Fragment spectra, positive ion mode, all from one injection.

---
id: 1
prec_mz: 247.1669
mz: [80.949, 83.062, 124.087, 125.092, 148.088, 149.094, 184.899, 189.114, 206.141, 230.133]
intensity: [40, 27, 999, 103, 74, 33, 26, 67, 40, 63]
assignment: [null, null, "C6H10N3+ loss of C6H9N3", null, "C8H10N3+ loss of C4H9N3", null, null, "C10H13N4+ loss of C2H6N2", null, null]
Annotation: Ion formula probably C12H19N6+. This scan alone may not settle the call. Retention 535 s.

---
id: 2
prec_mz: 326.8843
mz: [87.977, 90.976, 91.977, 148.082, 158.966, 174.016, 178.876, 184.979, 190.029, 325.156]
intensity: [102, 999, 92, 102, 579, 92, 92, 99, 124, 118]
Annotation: Reads as inorganic or metal-containing ion. This scan alone may not settle the call. Retention 542 s.

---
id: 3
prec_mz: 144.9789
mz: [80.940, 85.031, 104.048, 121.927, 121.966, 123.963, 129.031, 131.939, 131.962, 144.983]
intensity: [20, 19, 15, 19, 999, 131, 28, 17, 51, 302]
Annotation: Reads as inorganic or metal-containing ion. Retention 542 s.

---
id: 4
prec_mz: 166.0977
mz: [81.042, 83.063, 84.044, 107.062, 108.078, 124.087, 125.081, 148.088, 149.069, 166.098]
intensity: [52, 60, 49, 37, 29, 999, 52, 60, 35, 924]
assignment: [null, null, "C4H6NO+ loss of C4H6N2", null, null, "C6H10N3+ loss of C2H2O", null, "C8H10N3+ loss of H2O", null, "precursor"]
Annotation: Likely formula C8H11N3O ([M+H]+, ion C8H12N3O+). This scan alone may not settle the call. Retention 543 s.
Ranked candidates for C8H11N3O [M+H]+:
- N-(2,5-dimethylpyrimidin-4-yl)acetamide, CC(=O)Nc1nc(C)ncc1C (in silico) (7%)
- CC(=O)Nc1cnc(C)nc1C (in silico) (3%)
- CC(=O)Nc1nc(C)cnc1C (in silico) (3%)
- not listed (87%)

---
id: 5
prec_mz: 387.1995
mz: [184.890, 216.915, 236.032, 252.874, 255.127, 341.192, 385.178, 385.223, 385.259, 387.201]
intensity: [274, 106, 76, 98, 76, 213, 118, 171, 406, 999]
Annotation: Losses from the precursor: CH2O2 to 341.192. Retention 543 s.

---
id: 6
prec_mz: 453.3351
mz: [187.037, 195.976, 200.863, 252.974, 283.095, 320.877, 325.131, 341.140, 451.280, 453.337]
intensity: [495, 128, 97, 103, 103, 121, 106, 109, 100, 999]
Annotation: Ion formula probably C30H45O3+. This scan alone may not settle the call. Much of the strong signal is not assigned to this ion. Retention 547 s.

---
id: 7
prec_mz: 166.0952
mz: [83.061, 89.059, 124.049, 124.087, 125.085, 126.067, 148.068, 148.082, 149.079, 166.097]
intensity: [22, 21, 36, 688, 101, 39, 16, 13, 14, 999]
assignment: [null, null, null, "C6H10N3+ loss of C2H2O", null, "C5H8N3O+ loss of C3H4", null, null, null, "precursor"]
Annotation: Likely formula C8H11N3O ([M+H]+, ion C8H12N3O+). Retention 553 s.
Ranked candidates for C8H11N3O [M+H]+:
- CC(=O)Nc1ccc(C)c(N)n1 (in silico) (8%)
- CC(=O)Nc1cc(C)cc(N)n1 (in silico) (4%)
- CC(=O)Nc1nc(N)ccc1C (in silico) (3%)
- not listed (85%)

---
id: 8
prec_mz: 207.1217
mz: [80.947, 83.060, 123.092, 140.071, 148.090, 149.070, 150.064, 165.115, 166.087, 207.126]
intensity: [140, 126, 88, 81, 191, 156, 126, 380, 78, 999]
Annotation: Low-mass fragments fit 123.092 C7H11N2+. Retention 555 s.

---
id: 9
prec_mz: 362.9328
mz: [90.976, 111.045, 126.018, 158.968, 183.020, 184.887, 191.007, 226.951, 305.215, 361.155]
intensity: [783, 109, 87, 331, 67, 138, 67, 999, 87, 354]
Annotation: Reads as inorganic or metal-containing ion. Retention 555 s.

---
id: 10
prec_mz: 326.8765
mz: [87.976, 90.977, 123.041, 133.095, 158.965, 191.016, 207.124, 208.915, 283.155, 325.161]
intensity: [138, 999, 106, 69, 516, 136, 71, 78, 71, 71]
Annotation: Reads as salt cluster ion (C2H4O4Cl2F3Na3K+). This scan alone may not settle the call. Retention 556 s.

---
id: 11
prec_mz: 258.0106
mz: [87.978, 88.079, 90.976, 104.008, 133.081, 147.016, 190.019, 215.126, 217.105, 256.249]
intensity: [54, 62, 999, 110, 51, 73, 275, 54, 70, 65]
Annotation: Reads as inorganic or metal-containing ion. This scan alone may not settle the call. Retention 561 s.

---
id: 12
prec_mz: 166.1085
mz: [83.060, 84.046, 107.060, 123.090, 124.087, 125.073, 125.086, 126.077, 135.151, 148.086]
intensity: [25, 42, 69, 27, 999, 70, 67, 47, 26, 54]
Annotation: Unknown. Retention 562 s.

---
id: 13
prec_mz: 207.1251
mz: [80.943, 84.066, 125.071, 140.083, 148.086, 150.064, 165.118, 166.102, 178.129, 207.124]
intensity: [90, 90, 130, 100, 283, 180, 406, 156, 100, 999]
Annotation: The ion is C10H15N4O+. This scan alone may not settle the call. Retention 564 s.

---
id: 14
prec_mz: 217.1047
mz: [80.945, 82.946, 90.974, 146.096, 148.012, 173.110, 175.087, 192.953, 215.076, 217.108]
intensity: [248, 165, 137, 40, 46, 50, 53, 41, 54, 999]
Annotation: Reads as inorganic or metal-containing ion. Retention 566 s.

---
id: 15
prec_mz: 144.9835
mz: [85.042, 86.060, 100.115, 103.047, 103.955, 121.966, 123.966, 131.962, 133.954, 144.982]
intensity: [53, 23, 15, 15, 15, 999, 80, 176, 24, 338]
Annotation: Ion formula probably C5H2N2NaS+. This scan alone may not settle the call. Much of the strong signal is not assigned to this ion. Retention 566 s.

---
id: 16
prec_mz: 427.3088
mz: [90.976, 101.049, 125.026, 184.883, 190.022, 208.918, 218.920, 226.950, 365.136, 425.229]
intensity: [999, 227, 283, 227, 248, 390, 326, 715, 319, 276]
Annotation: No annotation. Retention 567 s.

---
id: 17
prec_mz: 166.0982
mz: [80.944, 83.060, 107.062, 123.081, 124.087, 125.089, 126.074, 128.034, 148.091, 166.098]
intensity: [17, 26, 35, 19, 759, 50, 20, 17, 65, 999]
assignment: [null, null, null, null, "C6H10N3+ loss of C2H2O", null, null, null, null, "precursor"]
Annotation: Likely formula C8H11N3O ([M+H]+, ion C8H12N3O+). This scan alone may not settle the call. Retention 570 s.

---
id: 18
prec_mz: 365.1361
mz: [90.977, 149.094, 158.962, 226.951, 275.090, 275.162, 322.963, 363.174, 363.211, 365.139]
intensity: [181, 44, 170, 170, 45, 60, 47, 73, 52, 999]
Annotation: Ion formula probably C20H22NaO5+. This scan alone may not settle the call. Retention 570 s.

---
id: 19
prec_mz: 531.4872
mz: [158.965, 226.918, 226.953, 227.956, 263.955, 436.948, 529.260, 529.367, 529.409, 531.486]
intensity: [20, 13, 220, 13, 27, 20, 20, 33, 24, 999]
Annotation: The ion is C32H64N2NaO2+. Another ion of the same compound would help confirm this. Retention 576 s.

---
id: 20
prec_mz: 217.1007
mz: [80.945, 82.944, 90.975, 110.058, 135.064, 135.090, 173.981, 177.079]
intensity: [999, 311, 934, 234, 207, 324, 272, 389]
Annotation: Reads as inorganic or metal-containing ion. This scan alone may not settle the call. Retention 576 s.

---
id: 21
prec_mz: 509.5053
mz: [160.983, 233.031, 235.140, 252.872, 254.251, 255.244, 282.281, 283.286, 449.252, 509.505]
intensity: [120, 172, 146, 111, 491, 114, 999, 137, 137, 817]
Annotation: The ion is C32H65N2O2+. This scan alone may not settle the call. Retention 577 s.

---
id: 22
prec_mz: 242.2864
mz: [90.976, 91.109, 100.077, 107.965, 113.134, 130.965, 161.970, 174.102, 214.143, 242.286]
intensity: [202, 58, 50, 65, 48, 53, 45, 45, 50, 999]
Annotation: Ion formula probably C16H36N+. This scan alone may not settle the call. Retention 580 s.

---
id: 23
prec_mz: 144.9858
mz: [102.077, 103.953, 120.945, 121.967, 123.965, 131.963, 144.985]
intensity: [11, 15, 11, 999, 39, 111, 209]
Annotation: Ion formula probably C5H2N2NaS+. Much of the strong signal is not assigned to this ion. Retention 581 s.

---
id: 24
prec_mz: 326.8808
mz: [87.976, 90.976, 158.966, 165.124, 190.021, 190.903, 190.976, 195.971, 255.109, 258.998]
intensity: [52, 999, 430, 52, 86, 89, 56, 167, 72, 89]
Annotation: Reads as inorganic or metal-containing ion. This scan alone may not settle the call. Retention 583 s.

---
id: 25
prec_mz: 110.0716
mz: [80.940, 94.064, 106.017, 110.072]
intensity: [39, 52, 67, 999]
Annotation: Likely formula C5H7N3 ([M+H]+, ion C5H8N3+). Retention 585 s.

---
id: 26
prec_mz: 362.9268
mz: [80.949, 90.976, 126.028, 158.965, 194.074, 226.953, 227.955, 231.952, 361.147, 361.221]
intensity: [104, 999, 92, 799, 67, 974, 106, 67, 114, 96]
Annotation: Reads as inorganic or metal-containing ion. Retention 588 s.

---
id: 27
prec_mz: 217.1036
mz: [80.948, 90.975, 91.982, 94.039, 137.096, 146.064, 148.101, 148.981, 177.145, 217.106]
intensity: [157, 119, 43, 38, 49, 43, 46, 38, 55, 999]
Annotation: Reads as inorganic or metal-containing ion. This scan alone may not settle the call. Retention 590 s.

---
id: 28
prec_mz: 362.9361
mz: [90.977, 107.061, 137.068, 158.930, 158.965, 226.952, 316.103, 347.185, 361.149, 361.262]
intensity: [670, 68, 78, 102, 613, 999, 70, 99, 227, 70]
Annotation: Reads as inorganic or metal-containing ion. Retention 591 s.

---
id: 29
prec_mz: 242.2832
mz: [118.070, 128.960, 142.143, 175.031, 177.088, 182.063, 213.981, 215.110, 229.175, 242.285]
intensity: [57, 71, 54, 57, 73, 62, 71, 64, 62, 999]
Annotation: Ion formula probably C16H36N+. This scan alone may not settle the call. Retention 593 s.

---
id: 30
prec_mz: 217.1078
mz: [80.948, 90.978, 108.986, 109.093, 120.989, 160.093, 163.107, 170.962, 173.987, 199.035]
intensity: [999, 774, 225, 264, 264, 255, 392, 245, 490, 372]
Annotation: Reads as inorganic or metal-containing ion. This scan alone may not settle the call. Retention 593 s.

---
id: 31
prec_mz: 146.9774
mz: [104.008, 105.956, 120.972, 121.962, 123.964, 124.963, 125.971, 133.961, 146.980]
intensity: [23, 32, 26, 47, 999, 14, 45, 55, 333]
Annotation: Reads as inorganic or metal-containing ion. Retention 597 s.

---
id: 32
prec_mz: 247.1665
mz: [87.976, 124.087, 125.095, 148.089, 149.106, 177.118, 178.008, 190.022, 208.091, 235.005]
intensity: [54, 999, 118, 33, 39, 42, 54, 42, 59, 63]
assignment: [null, "C6H10N3+ loss of C6H9N3", null, null, null, null, null, null, null, null]
Annotation: Ion formula probably C12H19N6+. This scan alone may not settle the call. Retention 598 s.

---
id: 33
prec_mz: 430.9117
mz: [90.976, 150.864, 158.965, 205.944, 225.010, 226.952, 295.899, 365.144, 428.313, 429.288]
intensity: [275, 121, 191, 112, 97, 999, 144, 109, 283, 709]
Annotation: Reads as inorganic or metal-containing ion. This scan alone may not settle the call. Retention 599 s.

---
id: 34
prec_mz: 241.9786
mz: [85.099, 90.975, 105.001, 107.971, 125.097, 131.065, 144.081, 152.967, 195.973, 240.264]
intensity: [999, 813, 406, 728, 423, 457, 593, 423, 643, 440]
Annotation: Ion formula probably C10H6Cl2NO2+. This scan alone may not settle the call. Retention 600 s.

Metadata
Sample origin: Homo sapiens
Acquired on: impact
Time: day 18
Method: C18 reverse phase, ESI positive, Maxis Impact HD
Extract: ethanol-water (9:1)
Clinical group: healthy
Material: feces
Title: Malawi Legume Study
MassIVE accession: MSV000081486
